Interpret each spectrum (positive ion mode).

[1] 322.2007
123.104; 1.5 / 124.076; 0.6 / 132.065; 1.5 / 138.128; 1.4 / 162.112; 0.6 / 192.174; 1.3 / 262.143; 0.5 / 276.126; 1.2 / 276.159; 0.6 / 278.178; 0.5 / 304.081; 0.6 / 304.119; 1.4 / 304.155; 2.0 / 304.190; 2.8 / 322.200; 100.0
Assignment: Low-mass fragments fit 162.112 C7H16NO3+, 138.128 C9H16N+, 132.065 C5H10NO3+, 124.076 C7H10NO+. No confident formula. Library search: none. Retention 0.7 min.

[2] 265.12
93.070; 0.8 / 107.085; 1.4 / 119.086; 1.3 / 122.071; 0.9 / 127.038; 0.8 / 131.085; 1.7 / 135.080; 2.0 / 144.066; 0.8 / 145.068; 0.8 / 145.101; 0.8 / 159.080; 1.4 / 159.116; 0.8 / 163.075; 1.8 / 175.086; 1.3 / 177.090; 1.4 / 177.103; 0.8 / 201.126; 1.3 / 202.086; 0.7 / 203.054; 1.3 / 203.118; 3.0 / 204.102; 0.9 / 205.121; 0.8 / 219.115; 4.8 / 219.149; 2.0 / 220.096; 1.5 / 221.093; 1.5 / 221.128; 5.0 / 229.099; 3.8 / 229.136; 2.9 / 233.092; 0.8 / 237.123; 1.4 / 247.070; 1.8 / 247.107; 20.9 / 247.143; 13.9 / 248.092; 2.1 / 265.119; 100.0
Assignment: Low-mass fragments fit 135.080 C9H11O+, 131.085 C10H11+, 119.086 C9H11+, 107.085 C8H11+. No confident formula. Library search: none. Retention 0.8 min.

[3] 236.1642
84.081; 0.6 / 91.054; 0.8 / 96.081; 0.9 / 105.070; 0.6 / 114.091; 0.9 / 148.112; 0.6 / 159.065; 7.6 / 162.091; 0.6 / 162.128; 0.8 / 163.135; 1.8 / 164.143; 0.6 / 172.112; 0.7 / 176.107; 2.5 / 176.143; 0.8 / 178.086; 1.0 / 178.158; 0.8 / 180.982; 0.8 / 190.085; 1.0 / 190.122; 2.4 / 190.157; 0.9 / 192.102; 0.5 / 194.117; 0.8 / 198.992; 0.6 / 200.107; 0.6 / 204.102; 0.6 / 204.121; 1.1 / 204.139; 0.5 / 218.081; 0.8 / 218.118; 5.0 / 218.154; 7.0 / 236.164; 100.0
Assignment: Low-mass fragments fit 164.143 C11H18N+, 162.128 C11H16N+, 162.091 C10H12NO+, 148.112 C10H14N+, 114.091 C6H12NO+, 105.070 C8H9+, 96.081 C6H10N+, 91.054 C7H7+, 84.081 C5H10N+. No confident formula. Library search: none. Retention 0.7 min.

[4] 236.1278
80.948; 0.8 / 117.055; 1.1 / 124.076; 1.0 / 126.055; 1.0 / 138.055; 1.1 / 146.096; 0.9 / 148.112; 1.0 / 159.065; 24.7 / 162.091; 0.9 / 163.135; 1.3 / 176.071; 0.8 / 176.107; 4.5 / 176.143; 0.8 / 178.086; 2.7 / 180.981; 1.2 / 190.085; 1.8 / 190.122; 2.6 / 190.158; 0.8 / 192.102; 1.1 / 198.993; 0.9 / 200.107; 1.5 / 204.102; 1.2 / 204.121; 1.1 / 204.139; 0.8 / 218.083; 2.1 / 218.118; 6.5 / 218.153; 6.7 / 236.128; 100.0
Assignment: No confident formula. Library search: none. Retention 0.7 min.

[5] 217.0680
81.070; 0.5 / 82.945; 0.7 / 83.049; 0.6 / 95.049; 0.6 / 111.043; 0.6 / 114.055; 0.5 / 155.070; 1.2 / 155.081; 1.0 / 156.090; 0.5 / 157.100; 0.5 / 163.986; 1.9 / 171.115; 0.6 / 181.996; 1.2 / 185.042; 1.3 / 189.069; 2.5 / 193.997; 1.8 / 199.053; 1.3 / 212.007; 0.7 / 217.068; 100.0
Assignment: Reads as inorganic or metal-containing ion. This scan alone may not settle the call. Retention 0.8 min.

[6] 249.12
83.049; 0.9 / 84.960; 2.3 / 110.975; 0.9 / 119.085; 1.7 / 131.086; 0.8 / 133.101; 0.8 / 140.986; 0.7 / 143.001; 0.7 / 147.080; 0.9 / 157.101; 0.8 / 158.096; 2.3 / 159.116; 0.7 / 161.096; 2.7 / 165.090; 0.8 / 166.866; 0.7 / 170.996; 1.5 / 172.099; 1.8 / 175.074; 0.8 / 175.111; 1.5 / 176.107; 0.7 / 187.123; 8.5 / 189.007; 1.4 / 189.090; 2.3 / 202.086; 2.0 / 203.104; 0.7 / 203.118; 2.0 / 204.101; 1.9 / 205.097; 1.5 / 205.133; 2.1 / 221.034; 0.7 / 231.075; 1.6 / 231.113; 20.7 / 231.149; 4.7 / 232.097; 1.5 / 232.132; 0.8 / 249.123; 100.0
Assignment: Low-mass fragments fit 119.085 C9H11+. No confident formula. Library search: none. Retention 0.8 min.

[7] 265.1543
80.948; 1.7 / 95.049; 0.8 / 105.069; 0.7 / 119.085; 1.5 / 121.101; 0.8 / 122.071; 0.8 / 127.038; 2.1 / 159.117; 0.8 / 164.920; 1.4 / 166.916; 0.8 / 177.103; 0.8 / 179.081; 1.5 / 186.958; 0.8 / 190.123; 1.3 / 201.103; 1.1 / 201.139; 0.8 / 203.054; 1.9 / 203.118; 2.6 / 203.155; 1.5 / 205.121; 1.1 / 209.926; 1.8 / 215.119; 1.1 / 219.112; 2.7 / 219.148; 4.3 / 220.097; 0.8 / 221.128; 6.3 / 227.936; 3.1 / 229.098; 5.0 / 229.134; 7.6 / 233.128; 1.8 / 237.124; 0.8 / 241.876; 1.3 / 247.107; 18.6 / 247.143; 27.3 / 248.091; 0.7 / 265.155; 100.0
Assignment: Low-mass fragments fit 127.038 C6H7O3+, 119.085 C9H11+. No confident formula. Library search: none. Retention 0.7 min.

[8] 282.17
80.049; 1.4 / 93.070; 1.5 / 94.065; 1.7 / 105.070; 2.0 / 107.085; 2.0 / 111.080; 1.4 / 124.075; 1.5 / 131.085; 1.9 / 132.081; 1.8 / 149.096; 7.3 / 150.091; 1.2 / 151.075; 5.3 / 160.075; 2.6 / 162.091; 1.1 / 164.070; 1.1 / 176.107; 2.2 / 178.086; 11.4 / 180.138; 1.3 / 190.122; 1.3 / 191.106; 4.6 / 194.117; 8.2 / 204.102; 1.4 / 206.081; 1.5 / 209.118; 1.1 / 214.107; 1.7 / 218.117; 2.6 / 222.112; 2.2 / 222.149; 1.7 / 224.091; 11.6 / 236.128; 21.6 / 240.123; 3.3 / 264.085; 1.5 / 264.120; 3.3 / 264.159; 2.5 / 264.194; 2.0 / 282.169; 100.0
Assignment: Low-mass fragments fit 150.091 C9H12NO+, 149.096 C10H13O+, 132.081 C9H10N+, 131.085 C10H11+, 124.075 C7H10NO+, 111.080 C7H11O+, 107.085 C8H11+, 105.070 C8H9+, 94.065 C6H8N+, 93.070 C7H9+, 80.049 C5H6N+. No confident formula. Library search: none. Retention 0.7 min.

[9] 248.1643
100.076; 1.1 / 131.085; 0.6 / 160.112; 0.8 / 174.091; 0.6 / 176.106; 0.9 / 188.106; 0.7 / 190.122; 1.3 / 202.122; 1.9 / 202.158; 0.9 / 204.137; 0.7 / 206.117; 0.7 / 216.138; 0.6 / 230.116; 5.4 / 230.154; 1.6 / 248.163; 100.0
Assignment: Low-mass fragments fit 160.112 C11H14N+, 131.085 C10H11+, 100.076 C5H10NO+. No confident formula. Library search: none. Retention 0.7 min.

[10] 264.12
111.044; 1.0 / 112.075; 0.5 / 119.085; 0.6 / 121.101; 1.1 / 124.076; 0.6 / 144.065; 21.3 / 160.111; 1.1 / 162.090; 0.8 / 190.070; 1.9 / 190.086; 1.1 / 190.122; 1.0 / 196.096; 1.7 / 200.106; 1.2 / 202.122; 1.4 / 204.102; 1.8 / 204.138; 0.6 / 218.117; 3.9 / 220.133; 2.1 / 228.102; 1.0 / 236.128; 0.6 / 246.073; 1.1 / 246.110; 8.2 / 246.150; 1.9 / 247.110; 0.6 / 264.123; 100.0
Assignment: Low-mass fragments fit 144.065 C6H10NO3+, 121.101 C9H13+. No confident formula. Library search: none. Retention 0.8 min.

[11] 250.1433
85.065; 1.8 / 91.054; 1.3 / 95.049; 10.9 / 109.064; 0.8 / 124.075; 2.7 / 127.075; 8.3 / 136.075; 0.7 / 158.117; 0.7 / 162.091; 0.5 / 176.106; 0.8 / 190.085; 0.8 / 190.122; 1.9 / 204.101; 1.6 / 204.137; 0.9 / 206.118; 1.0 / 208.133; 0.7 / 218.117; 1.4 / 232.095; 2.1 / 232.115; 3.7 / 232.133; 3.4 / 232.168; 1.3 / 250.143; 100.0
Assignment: Low-mass fragments fit 158.117 C8H16NO2+, 136.075 C8H10NO+, 127.075 C7H11O2+, 124.075 C7H10NO+, 109.064 C7H9O+, 95.049 C6H7O+, 91.054 C7H7+, 85.065 C5H9O+. No confident formula. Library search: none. Retention 0.7 min.

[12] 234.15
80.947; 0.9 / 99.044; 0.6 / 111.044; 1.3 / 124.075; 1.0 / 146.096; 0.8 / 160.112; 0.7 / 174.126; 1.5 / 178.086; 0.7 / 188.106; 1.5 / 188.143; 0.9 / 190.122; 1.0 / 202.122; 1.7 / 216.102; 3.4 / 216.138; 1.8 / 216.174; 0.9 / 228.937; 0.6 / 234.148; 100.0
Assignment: Low-mass fragments fit 160.112 C11H14N+, 146.096 C10H12N+, 124.075 C7H10NO+, 111.044 C6H7O2+, 99.044 C5H7O2+. No confident formula. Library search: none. Retention 0.7 min.

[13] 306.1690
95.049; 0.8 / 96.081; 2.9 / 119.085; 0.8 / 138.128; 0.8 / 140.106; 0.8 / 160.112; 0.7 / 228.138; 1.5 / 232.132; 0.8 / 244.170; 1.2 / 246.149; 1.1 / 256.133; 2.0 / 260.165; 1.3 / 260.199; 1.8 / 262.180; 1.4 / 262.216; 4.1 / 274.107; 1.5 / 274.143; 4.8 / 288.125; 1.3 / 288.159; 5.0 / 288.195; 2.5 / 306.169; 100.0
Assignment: Low-mass fragments fit 160.112 C11H14N+, 140.106 C8H14NO+, 138.128 C9H16N+, 119.085 C9H11+, 96.081 C6H10N+, 95.049 C6H7O+. No confident formula. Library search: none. Retention 0.7 min.

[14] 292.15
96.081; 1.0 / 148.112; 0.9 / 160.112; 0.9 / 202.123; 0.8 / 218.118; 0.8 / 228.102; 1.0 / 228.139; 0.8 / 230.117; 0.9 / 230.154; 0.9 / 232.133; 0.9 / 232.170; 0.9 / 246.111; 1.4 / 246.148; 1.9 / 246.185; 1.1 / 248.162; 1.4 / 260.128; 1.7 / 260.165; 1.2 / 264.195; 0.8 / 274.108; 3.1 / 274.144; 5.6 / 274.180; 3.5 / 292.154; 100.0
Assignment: Low-mass fragments fit 148.112 C10H14N+, 96.081 C6H10N+. No confident formula. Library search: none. Retention 0.7 min.

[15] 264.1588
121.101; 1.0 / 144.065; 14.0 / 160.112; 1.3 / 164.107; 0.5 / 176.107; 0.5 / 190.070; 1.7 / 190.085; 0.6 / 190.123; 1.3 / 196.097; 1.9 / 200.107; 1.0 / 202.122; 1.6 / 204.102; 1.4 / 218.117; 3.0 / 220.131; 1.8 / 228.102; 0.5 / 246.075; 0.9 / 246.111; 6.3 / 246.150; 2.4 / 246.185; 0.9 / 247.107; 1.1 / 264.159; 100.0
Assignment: Low-mass fragments fit 160.112 C11H14N+, 144.065 C6H10NO3+, 121.101 C9H13+. No confident formula. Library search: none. Retention 0.8 min.

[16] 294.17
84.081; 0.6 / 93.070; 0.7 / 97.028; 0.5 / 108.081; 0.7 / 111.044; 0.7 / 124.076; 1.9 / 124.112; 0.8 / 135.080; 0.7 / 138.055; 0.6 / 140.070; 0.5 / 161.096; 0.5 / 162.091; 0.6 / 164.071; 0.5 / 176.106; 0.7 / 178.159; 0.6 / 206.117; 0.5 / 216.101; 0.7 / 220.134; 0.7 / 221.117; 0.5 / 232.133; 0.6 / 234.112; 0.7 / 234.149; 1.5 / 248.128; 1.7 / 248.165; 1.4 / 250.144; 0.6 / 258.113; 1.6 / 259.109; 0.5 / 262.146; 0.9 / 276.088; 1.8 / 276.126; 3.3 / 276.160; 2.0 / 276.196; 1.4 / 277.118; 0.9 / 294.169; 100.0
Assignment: Low-mass fragments fit 140.070 C7H10NO2+, 138.055 C7H8NO2+, 135.080 C9H11O+, 124.112 C8H14N+, 124.076 C7H10NO+, 111.044 C6H7O2+, 108.081 C7H10N+, 97.028 C5H5O2+, 93.070 C7H9+, 84.081 C5H10N+. No confident formula. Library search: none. Retention 0.8 min.
